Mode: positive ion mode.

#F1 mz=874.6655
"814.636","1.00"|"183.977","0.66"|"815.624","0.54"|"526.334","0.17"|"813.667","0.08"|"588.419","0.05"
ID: Best ion formula, uncertain: C52H93NO7P+. This scan alone may not settle the call. Retention time: 1361 s.

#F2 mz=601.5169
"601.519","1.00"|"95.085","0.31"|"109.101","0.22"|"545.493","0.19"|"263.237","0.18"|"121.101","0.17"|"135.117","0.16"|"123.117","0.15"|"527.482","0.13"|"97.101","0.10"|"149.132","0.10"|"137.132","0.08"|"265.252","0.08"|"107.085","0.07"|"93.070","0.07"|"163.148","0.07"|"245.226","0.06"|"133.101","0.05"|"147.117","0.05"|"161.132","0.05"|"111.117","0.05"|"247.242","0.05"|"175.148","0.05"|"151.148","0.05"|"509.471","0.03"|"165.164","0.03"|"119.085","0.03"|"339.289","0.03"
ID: Best ion formula, uncertain: C39H69O4+. Retention time: 1336 s.
Fragment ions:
93.070: C7H9+
95.085: C7H11+
97.101: C7H13+
107.085: C8H11+
109.101: C8H13+
111.117: C8H15+
119.085: C9H11+
121.101: C9H13+
123.117: C9H15+
133.101: C10H13+
135.117: C10H15+
137.132: C10H17+
147.117: C11H15+
149.132: C11H17+
151.148: C11H19+
161.132: C12H17+
163.148: C12H19+
165.164: C12H21+
175.148: C13H19+
245.226: C18H29+
247.242: C18H31+
263.237: C18H31O+
265.252: C18H33O+
339.289: C21H39O3+
509.471: C36H61O+
527.482: C36H63O2+
545.493: C36H65O3+
601.519: precursor

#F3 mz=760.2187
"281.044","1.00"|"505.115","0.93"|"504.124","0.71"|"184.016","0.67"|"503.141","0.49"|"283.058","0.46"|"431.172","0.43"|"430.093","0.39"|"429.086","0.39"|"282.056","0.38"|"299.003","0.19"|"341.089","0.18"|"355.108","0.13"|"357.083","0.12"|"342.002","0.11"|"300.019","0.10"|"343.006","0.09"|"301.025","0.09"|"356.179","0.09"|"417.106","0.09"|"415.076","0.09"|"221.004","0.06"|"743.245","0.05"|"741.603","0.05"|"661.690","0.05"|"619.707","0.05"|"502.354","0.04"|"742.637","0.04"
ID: Reads as siloxane background ion. This scan alone may not settle the call. Retention time: 1356 s.

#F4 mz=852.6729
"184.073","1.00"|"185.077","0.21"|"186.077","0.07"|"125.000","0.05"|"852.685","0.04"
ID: Likely the lipid PC O-42:5 (C50H92NO7P, [M+H]+). The selected precursor is its M+2 isotope peak. Retention time: 1362 s.

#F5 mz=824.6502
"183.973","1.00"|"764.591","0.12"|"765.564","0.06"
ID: Best ion formula, uncertain: C48H91NO7P+. Much of the strong signal is not assigned to this ion. Retention time: 1364 s.

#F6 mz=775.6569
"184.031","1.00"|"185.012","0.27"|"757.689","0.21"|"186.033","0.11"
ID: A weak lead: PE-Cer 42:1;O2, C44H89N2O6P, [M+H]+. The selected precursor is its M+2 isotope peak. Retention time: 1348 s.

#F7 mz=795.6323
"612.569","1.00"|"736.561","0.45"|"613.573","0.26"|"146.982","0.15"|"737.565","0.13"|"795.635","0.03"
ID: C44H89N2NaO6P+; most likely C44H89N2O6P as [M+Na]+. No structure assigned. Class: Sphingolipids. Retention time: 1350 s.
Fragment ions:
146.982: C2H5NaO4P+
736.561: C41H80NNaO6P+
795.635: precursor

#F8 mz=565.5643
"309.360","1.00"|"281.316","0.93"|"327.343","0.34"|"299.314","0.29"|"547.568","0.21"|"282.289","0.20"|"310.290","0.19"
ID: Ion formula C36H73N2O2+; adduct and structure open. This scan alone may not settle the call. Much of the strong signal is not assigned to this ion. Retention time: 1359 s.

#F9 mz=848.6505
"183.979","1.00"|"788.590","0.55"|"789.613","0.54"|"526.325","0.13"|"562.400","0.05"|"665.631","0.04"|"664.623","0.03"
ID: C50H91NO7P+; most likely C50H90NO7P as [M+H]+. No structure assigned. This scan alone may not settle the call. Retention time: 1354 s.
Fragment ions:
562.400: C33H57NO4P+
789.613: C48H86O6P+

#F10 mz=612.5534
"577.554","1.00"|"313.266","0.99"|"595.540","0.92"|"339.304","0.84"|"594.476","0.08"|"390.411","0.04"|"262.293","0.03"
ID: Best ion formula, uncertain: C37H74NO5+. Much of the strong signal is not assigned to this ion. Retention time: 1384 s.

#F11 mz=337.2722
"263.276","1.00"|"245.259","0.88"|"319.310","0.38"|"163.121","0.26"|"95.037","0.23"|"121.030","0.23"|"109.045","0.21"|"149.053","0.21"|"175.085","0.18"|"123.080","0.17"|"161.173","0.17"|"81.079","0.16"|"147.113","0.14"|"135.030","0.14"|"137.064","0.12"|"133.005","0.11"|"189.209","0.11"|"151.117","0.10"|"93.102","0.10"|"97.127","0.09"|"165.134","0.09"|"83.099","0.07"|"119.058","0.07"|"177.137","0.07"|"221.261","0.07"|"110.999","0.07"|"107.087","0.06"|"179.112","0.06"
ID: Best ion formula, uncertain: C21H37O3+. Much of the strong signal is not assigned to this ion. Retention time: 1339 s.

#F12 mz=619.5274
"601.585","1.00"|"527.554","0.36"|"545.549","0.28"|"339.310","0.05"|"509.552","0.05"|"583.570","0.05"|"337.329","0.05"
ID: Reads as inorganic or metal-containing ion. Retention time: 1337 s.

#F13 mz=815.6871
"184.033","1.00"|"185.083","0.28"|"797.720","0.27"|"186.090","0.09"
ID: Best ion formula, uncertain: C47H94N2O6P+. The selected precursor is its M+2 isotope peak. Retention time: 1383 s.

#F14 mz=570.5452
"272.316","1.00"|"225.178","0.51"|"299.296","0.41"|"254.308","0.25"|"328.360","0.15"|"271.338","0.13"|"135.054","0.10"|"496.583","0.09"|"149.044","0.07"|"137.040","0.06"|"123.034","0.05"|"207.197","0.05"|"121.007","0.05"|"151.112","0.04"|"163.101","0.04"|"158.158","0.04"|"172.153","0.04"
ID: Best ion formula, uncertain: C35H72NO4+. This scan alone may not settle the call. Retention time: 1348 s.

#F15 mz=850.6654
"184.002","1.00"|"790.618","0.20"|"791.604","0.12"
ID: Best ion formula, uncertain: C50H93NO7P+. This scan alone may not settle the call. Retention time: 1372 s.

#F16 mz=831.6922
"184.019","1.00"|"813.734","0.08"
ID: Best ion formula, uncertain: C47H96N2O7P+. This scan alone may not settle the call. Retention time: 1339 s.

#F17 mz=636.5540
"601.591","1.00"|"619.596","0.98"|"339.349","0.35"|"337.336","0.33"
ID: Reads as inorganic or metal-containing ion. Retention time: 1334 s.

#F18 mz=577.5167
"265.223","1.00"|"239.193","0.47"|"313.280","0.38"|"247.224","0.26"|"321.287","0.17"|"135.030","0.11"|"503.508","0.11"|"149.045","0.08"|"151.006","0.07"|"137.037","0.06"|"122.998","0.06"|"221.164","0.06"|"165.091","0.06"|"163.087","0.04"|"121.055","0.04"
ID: Ion formula C37H69O4+; adduct and structure open. This scan alone may not settle the call. Much of the strong signal is not assigned to this ion. Retention time: 1386 s.

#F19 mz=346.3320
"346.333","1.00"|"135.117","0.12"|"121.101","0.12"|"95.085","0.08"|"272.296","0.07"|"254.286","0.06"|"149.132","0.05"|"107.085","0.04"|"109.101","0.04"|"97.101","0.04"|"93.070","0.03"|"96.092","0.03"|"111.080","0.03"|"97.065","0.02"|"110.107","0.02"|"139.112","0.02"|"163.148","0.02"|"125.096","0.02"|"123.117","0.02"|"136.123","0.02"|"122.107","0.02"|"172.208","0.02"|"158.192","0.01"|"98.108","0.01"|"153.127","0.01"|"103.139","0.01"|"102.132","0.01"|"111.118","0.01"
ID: Small ions: 139.112 C9H15O+, 135.117 C10H15+, 125.096 C8H13O+, 123.117 C9H15+, 121.101 C9H13+, 111.080 C7H11O+, 109.101 C8H13+, 107.085 C8H11+, 97.101 C7H13+, 97.065 C6H9O+, 95.085 C7H11+, 93.070 C7H9+. Formula: undetermined. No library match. Retention time: 1350 s.

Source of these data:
Sample origin: Homo sapiens
Instrument: LTQ Velos ETD
Method: LC-MS/MS lipidomics positive mode
Material: blood plasma
Clinical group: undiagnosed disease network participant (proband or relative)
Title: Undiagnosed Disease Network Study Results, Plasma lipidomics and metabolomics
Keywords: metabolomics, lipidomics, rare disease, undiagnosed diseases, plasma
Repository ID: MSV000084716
